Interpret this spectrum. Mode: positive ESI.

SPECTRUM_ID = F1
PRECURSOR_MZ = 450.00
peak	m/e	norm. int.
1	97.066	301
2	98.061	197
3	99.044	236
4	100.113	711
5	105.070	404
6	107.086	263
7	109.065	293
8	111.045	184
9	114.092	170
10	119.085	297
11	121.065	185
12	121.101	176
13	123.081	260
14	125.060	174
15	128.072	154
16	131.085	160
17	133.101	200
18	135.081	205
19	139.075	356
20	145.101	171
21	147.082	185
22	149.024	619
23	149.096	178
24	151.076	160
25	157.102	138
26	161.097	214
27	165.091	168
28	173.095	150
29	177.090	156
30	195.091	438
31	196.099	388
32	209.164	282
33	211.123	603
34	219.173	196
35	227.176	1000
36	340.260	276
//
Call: Low-mass fragments fit 151.076 C9H11O2+, 149.096 C10H13O+, 125.060 C7H9O2+, 119.085 C9H11+, 109.065 C7H9O+, 107.086 C8H11+, 105.070 C8H9+, 100.113 C6H14N+, 99.044 C5H7O2+. Elutes at 341 s.

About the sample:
Source given for the study: Water
Study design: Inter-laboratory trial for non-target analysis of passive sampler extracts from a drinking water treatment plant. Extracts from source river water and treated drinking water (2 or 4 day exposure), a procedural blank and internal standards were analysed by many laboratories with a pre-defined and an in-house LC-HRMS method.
Method: in-house method, reversed-phase LC-HRMS
Material: drinking water passive sampler extract
